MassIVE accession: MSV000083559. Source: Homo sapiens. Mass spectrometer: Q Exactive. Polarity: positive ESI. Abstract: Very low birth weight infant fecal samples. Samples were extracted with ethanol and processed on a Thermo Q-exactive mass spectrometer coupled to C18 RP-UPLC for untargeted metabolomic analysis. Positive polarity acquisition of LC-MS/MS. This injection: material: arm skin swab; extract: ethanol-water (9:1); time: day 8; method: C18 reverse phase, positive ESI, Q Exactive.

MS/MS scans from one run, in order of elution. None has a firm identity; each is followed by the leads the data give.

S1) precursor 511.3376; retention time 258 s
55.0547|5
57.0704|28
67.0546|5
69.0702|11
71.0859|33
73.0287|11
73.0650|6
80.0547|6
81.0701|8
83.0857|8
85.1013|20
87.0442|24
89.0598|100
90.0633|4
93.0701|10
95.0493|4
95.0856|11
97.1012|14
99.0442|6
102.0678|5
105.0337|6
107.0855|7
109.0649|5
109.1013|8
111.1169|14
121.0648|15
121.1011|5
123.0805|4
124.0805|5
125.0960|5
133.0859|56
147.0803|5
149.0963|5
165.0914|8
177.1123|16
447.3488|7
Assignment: Low-mass fragments fit 111.1169 C8H15+, 109.1013 C8H13+, 107.0855 C8H11+, 97.1012 C7H13+, 95.0856 C7H11+, 93.0701 C7H9+, 89.0598 C4H9O2+, 87.0442 C4H7O2+, 85.1013 C6H13+, 83.0857 C6H11+, 81.0701 C6H9+, 73.0287 C3H5O2+, 71.0859 C5H11+, 69.0702 C5H9+, 57.0704 C4H9+, 55.0547 C4H7+. Possible markers: 89.0598 (polyethylene glycol unit). Formula candidates: C27H47N2O7+ (score 0.23, explains 97%); C25H52O8P+ (score 0.15, explains 97%). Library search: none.

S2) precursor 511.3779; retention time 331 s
57.0704|67 = C4H9+
60.0449|48
69.0703|34 = C5H9+
71.0858|55 = C5H11+
73.0287|36 = C3H5O2+
81.0701|71 = C6H9+
83.0857|31 = C6H11+
85.1014|48 = C6H13+
87.0444|14 = C4H7O2+
89.0597|100
93.0699|35 = C7H9+
95.0490|25 = C6H7O+
95.0855|48 = C7H11+
97.0648|22 = C6H9O+
97.1012|32 = C7H13+
99.0440|57 = C5H7O2+
107.0854|21 = C8H11+
109.0648|29 = C7H9O+
109.1009|39 = C8H13+
111.0801|20 = C7H11O+
119.0855|29 = C9H11+
121.0649|12 = C8H9O+
121.1012|36
133.0859|69
133.1014|28 = C10H13+
135.0803|13 = C9H11O+
135.1165|27 = C10H15+
138.0914|50
147.1172|12 = C11H15+
151.0751|48 = C9H11O2+
156.1023|13
173.0789|60
175.1119|24 = C12H15O+
193.1223|28 = C12H17O2+
203.1793|23 = C15H23+
283.1762|12
Assignment: The ion is C33H51O4+. Likely class: Prenol lipids. A better scan would help confirm this.

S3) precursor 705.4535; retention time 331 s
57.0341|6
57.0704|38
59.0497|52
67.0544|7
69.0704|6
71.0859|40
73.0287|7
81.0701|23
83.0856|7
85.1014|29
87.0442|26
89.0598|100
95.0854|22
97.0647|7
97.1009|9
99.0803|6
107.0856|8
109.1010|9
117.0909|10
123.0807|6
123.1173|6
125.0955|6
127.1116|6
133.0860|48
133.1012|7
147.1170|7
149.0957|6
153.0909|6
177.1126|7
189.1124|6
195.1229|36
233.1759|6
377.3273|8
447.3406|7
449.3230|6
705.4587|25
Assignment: Low-mass fragments fit 147.1170 C11H15+, 133.1012 C10H13+, 123.1173 C9H15+, 109.1010 C8H13+, 107.0856 C8H11+, 97.1009 C7H13+, 95.0854 C7H11+, 89.0598 C4H9O2+, 87.0442 C4H7O2+, 85.1014 C6H13+, 83.0856 C6H11+, 81.0701 C6H9+, 73.0287 C3H5O2+, 71.0859 C5H11+, 69.0704 C5H9+, 67.0544 C5H7+, 59.0497 C3H7O+, 57.0704 C4H9+, 57.0341 C3H5O+. Possible markers: 89.0598 (polyethylene glycol unit). No formula scored well. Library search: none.
